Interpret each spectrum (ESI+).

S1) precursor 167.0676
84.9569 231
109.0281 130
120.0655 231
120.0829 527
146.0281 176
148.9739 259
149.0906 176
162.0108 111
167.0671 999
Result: Tentative composition C7H12NaO3+. This ion alone may not settle the call. Retention 46 s.

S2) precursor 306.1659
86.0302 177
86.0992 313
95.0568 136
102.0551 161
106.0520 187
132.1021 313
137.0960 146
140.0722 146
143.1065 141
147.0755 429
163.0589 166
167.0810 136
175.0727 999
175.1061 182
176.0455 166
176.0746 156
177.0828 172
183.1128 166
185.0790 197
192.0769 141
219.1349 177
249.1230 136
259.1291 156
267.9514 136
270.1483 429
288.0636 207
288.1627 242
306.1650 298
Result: Tentative composition C12H24N3O6+. A better scan would help confirm this. Retention 50 s.
Assigned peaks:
  m/z 102.0551 C4H8NO2+
  m/z 132.1021 C6H14NO2+
  m/z 137.0960 C9H13O+
  m/z 140.0722 C7H10NO2+
  m/z 143.1065 C8H15O2+
  m/z 147.0755 C5H11N2O3+
  m/z 167.0810 C8H11N2O2+
  m/z 175.0727 C6H11N2O4+
  m/z 175.1061 C7H15N2O3+
  m/z 183.1128 C9H15N2O2+
  m/z 192.0769 C9H10N3O2+
  m/z 219.1349 C9H19N2O4+
  m/z 259.1291 C11H19N2O5+
  m/z 306.1650 C12H24N3O6+ precursor
Structure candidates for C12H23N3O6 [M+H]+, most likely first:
  Leu-Ser-Ser, CC(C)CC(N)C(=O)NC(CO)C(=O)NC(CO)C(=O)O 0.13
  Ser-Ser-Ile, CCC(C)C(NC(=O)C(CO)NC(=O)C(N)CO)C(=O)O 0.10
  Ser-Ser-Leu, CC(C)CC(NC(=O)C(CO)NC(=O)C(N)CO)C(=O)O 0.10
  Ser-Leu-Ser, CC(C)CC(NC(=O)C(N)CO)C(=O)NC(CO)C(=O)O 0.03
  not listed 0.64

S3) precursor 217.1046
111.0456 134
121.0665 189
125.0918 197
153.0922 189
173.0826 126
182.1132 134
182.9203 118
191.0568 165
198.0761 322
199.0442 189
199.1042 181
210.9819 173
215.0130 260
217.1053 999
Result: Tentative composition C10H17O5+. A better scan would help confirm this. Retention 52 s.

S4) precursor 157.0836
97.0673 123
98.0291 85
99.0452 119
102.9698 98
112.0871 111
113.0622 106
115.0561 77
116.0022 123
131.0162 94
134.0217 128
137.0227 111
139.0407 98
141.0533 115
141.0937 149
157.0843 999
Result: Tentative composition C6H14NaO3+. A better scan would help confirm this. Retention 53 s.

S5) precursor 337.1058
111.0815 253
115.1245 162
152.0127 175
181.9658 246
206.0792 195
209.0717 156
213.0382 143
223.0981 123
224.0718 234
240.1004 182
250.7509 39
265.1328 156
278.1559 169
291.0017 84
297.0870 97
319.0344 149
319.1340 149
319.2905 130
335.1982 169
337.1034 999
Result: Tentative composition C18H18NaO5+. This ion alone may not settle the call. Much of the strong signal is not assigned to this ion. Retention 53 s.

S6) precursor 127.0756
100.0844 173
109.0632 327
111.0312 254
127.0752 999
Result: Likely formula C7H10O2 ([M+H]+, ion C7H11O2+). Retention 54 s.

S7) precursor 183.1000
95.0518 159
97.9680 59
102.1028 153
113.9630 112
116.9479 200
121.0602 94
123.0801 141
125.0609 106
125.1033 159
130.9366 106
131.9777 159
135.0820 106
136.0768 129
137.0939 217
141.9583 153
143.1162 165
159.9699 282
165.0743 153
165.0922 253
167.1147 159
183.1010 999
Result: Tentative composition C10H15O3+. Possibly formed in the source. Retention 56 s.

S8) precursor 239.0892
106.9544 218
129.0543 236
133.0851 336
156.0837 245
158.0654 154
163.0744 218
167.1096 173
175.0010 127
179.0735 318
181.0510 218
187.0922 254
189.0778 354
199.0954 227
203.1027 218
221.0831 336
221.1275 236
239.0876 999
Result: Tentative composition C10H16NaO5+. This ion alone may not settle the call. Retention 57 s.

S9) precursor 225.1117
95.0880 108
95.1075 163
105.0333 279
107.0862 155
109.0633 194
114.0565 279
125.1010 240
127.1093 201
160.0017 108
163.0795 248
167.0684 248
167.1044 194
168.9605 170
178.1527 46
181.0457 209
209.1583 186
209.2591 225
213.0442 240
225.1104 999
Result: By mass alone: 107.0862 C8H11+. No confident formula. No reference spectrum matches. Retention 57 s.

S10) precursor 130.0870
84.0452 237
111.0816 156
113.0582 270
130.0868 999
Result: Likely formula C6H11NO2 ([M+H]+, ion C6H12NO2+). Retention 58 s.
Assigned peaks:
  m/z 84.0452 C4H6NO+
  m/z 113.0582 C6H9O2+
  m/z 130.0868 C6H12NO2+ precursor
Structure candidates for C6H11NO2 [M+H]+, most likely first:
  4-ethoxy-4-methylazetidin-2-one, CCOC1(C)CC(=O)N1 0.07
  4-(1-aminoethyl)oxolan-2-one, CC(N)C1COC(=O)C1 0.07
  ethyl 2-aminocyclopropane-1-carboxylate, CCOC(=O)C1CC1N 0.04
  not listed 0.82

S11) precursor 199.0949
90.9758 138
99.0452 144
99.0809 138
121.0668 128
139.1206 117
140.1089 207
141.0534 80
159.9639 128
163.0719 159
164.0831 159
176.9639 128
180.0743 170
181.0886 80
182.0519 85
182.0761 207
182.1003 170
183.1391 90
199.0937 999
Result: Ion formula C8H16NaO4+; adduct and structure open. This ion alone may not settle the call. Retention 58 s.

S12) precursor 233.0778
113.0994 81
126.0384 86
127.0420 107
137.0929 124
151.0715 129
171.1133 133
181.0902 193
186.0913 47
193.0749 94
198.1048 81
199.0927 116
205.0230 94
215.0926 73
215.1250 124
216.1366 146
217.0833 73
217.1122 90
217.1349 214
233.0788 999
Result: Tentative composition C11H14NaO4+. This ion alone may not settle the call. Retention 60 s.

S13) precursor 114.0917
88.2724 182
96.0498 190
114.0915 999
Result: Ion formula C6H12NO+; adduct and structure open. A better scan would help confirm this. Retention 60 s.

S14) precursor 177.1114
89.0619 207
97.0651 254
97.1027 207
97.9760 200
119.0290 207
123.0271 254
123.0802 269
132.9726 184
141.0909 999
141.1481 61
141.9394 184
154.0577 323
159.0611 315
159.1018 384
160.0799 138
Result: Tentative composition C8H17O4+. Retention 61 s.
Assigned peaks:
  m/z 97.0651 C6H9O+
  m/z 97.1027 C7H13+
  m/z 123.0802 C8H11O+
  m/z 141.0909 C8H13O2+
  m/z 159.1018 C8H15O3+
Structure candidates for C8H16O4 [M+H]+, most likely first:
  2-(hydroxymethyl)-2,4,5-trimethyloxolane-3,4-diol, CC1OC(C)(CO)C(O)C1(C)O 0.04
  2,3,5,6-tetramethyl-1,4-dioxane-2,5-diol, CC1OC(C)(O)C(C)OC1(C)O 0.04
  2,6,7-trihydroxyoctan-3-one, CC(O)C(=O)CCC(O)C(C)O 0.03
  not listed 0.89

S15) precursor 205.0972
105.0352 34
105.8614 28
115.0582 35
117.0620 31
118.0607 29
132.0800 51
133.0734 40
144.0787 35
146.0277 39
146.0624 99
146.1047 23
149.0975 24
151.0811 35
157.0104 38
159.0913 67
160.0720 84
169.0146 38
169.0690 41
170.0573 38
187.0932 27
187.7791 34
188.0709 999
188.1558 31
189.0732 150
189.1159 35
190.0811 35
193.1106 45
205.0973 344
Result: Likely Tryptophan, NC(Cc1c[nH]c2ccccc12)C(=O)O (C11H12N2O2, [M+H]+). A better scan would help confirm this. Retention 69 s.
Assigned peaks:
  m/z 132.0800 C9H10N+
  m/z 159.0913 C10H11N2+ tryptophan immonium
  m/z 188.0709 C11H10NO2+
  m/z 205.0973 C11H13N2O2+ precursor
Structure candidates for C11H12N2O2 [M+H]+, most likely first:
  Tryptophan, NC(Cc1c[nH]c2ccccc12)C(=O)O 0.87
  not listed 0.13

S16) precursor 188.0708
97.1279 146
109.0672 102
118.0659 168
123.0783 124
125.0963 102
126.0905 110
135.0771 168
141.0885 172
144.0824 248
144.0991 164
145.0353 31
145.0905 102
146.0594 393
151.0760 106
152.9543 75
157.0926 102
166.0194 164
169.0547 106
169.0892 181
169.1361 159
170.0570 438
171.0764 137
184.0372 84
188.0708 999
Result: Tentative composition C11H10NO2+. Retention 70 s.

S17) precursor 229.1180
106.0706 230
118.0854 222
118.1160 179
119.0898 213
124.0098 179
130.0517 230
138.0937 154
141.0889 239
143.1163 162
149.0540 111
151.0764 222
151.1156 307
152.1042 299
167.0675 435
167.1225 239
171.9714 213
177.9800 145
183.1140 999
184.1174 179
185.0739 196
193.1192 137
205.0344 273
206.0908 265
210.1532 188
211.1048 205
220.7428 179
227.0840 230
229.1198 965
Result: Tentative composition C10H17N2O4+. Retention 76 s.

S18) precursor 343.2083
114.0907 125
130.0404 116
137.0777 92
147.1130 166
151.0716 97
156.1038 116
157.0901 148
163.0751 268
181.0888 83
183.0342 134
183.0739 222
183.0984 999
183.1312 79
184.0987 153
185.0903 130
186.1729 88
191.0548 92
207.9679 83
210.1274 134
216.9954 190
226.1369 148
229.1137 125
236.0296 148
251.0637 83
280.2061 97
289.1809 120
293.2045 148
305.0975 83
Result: Ion formula C16H32NaO6+; adduct and structure open. A better scan would help confirm this. Retention 78 s.

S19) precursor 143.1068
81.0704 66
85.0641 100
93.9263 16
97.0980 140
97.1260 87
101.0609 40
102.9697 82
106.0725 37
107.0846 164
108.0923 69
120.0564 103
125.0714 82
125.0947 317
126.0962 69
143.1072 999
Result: Likely formula C8H14O2 ([M+H]+, ion C8H15O2+). Retention 80 s.
Assigned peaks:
  m/z 81.0704 C6H9+
  m/z 85.0641 C5H9O+
  m/z 101.0609 C5H9O2+
  m/z 107.0846 C8H11+
  m/z 125.0947 C8H13O+
  m/z 143.1072 C8H15O2+ precursor
Structure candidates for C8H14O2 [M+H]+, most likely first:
  CCCC1CCCC(=O)O1 0.39
  4-(2-methylpropyl)oxolan-2-one, CC(C)CC1COC(=O)C1 0.11
  4-butyloxolan-2-one, CCCCC1COC(=O)C1 0.04
  gamma-Octanolactone, CCCCC1CCC(=O)O1 0.03
  not listed 0.43

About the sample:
Organism: Homo sapiens
MS platform: maXis
Preparation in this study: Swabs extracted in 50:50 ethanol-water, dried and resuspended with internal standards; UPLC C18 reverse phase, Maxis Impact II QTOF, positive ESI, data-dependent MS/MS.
Sample metadata: method: reverse phase C18, positive ESI, Maxis Impact II; material: skin swab, lower back; time: Week 8; clinical group: healthy
Data set: Lululemon clothes study
